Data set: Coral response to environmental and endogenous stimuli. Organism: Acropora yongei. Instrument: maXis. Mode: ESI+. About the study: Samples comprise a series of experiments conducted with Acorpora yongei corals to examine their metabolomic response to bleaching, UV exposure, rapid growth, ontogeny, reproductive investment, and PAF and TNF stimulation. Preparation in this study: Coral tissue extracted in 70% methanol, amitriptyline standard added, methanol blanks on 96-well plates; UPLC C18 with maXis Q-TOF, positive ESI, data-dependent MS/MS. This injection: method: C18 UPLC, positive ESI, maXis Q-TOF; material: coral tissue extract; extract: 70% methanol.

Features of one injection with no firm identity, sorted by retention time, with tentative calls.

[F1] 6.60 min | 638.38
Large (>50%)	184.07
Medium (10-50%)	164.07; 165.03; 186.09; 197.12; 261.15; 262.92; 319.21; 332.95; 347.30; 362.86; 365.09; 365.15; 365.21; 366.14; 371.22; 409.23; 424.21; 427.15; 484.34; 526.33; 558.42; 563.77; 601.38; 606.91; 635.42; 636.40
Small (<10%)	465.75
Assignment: A weak lead: PC 26:6, C34H56NO8P, [M+H]+. A better scan would help confirm this.

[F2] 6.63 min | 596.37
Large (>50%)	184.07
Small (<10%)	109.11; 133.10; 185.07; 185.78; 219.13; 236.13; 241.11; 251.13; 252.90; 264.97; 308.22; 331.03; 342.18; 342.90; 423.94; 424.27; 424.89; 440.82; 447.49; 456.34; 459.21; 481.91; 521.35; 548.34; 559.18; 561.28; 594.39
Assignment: Likely the lipid LPC 24:6 (C32H54NO7P, [M+H]+).

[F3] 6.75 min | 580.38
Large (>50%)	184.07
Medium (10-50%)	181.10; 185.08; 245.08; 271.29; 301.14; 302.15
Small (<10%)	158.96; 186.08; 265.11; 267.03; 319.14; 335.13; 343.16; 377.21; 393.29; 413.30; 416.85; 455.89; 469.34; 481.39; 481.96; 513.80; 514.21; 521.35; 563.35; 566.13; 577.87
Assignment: A weak lead: LPC 24:5, C32H56NO7P, [M+H-H2O]+. A better scan would help confirm this.

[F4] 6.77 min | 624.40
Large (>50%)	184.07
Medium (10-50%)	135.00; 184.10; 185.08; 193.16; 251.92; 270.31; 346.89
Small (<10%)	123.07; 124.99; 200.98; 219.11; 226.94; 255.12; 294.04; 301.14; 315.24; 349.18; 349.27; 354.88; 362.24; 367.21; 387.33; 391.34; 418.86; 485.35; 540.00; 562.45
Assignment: A weak lead: LPC 26:6, C34H58NO7P, [M+H]+.

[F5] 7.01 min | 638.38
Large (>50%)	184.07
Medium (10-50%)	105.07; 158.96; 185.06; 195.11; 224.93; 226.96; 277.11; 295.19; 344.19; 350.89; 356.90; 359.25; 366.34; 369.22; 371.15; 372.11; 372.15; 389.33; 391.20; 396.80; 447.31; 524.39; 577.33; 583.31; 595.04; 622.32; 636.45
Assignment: Best ion formula, uncertain: C34H57NO8P+. A better scan would help confirm this.

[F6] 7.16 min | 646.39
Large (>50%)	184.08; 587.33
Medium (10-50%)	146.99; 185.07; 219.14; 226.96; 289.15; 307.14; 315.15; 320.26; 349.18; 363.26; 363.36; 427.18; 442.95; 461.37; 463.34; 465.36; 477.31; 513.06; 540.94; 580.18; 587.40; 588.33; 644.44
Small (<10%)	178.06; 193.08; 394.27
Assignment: A weak lead: LPC 26:6, C34H58NO7P, [M+Na]+. This ion alone may not settle the call.

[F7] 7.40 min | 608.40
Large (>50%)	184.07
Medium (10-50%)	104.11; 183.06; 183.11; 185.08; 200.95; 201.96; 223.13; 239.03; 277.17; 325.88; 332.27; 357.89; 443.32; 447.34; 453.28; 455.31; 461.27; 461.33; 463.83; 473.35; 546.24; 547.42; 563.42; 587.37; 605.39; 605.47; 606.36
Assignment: Best ion formula, uncertain: C34H59NO6P+. A better scan would help confirm this.

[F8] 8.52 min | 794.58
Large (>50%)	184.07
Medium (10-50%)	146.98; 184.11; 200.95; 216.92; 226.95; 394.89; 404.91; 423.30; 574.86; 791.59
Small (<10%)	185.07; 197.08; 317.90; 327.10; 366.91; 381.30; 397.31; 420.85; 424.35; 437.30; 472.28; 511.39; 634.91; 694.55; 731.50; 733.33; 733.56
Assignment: Best ion formula, uncertain: C45H81NO8P+.

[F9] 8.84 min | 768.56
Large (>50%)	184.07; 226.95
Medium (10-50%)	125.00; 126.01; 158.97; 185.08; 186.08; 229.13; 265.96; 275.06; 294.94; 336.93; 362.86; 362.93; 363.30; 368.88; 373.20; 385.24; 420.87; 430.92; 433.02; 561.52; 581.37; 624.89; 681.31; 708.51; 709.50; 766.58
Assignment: Best ion formula, uncertain: C43H79NO8P+. A better scan would help confirm this.

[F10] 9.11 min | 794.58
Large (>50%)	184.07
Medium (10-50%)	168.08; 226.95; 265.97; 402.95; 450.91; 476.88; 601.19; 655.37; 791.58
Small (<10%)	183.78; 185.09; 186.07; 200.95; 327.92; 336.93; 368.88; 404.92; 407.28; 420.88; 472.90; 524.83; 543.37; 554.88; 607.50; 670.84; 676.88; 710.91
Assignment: Best ion formula, uncertain: C45H81NO8P+.

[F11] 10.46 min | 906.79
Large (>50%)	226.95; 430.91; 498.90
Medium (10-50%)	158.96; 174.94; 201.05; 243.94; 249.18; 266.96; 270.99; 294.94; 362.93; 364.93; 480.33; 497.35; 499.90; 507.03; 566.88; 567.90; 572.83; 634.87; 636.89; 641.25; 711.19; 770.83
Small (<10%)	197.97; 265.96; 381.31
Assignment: Probably not a sample metabolite as such: salt cluster ion, C10H15O27S2Na12+. A better scan would help confirm this.
